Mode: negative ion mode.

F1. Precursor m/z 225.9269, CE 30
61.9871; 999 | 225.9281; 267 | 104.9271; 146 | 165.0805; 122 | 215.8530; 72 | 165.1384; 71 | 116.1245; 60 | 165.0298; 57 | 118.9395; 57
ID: Likely inorganic or metal-containing ion. RT 7.8 min.

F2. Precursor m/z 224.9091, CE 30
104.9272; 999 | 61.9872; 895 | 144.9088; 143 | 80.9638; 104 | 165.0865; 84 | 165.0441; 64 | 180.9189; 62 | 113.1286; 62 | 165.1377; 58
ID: Likely inorganic or metal-containing ion. RT 7.8 min.

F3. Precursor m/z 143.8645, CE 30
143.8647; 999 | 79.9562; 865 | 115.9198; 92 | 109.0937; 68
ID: Likely inorganic or metal-containing ion. This scan alone may not settle the call. RT 7.8 min.

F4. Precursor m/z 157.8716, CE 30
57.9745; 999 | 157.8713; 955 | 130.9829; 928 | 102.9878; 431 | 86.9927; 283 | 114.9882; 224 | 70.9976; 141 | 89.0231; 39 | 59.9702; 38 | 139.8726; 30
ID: Likely inorganic or metal-containing ion. RT 7.8 min.

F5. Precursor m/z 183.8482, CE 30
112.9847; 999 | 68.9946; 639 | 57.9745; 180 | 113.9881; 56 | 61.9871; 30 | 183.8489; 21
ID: Likely inorganic or metal-containing ion. RT 7.8 min.

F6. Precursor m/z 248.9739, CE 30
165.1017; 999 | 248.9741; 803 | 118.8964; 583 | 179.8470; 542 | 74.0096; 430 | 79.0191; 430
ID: Best ion formula, uncertain: C4H9O8S2-. Much of the strong signal is not assigned to this ion. RT 7.8 min.

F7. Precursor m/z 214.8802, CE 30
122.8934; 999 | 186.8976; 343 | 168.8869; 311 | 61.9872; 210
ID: Likely inorganic or metal-containing ion. RT 7.8 min.

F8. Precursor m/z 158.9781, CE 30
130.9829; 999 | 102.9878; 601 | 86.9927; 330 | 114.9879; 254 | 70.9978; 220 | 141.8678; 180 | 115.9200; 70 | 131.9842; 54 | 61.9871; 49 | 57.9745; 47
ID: Neutral losses: CO to 130.9829, CO2 to 114.9879. Formula: undetermined. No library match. RT 7.8 min.

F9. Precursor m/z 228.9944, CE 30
112.9848; 999 [C2F3O2- (loss of C2H3F3O2)] | 68.9944; 194 [CF3- (loss of C3H3F3O4)] | 182.9887; 178 | 165.1068; 152 | 138.9639; 121 | 90.0471; 92 | 61.9870; 75 | 165.2104; 71
ID: The ion is C4H3F6O4-. This scan alone may not settle the call. RT 7.8 min.

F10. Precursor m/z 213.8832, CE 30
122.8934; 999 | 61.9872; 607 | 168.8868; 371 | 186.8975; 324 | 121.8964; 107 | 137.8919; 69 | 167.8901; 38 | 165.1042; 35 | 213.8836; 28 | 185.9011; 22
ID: Likely inorganic or metal-containing ion. RT 7.8 min.

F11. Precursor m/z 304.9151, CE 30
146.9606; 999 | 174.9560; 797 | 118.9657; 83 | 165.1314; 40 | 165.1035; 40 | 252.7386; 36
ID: Likely inorganic or metal-containing ion. RT 7.8 min.

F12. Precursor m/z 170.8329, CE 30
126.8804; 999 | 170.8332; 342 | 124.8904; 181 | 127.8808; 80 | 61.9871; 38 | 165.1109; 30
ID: Likely inorganic or metal-containing ion. The spectrum may be mixed. RT 7.8 min.

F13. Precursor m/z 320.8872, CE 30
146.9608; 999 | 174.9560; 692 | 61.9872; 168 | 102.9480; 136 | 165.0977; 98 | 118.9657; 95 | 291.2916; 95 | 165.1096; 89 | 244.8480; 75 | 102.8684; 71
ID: Likely inorganic or metal-containing ion. RT 7.8 min.

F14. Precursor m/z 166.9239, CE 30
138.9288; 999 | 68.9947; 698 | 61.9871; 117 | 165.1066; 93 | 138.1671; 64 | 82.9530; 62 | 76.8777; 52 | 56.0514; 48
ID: Likely inorganic or metal-containing ion. RT 7.8 min.

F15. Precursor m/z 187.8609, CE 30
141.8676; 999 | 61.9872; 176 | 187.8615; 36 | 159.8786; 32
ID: Likely inorganic or metal-containing ion. RT 7.8 min.

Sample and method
Organism or sample type: Homo sapiens
Mass spectrometer: Thermo Q Exactive Orbitrap
Sample: time: 24 h; treatment: normoxia (control); strain: T24 bladder cancer cell line; material: cultured cells; method: negative mode, reversed phase; sample source: T24 cells
Study: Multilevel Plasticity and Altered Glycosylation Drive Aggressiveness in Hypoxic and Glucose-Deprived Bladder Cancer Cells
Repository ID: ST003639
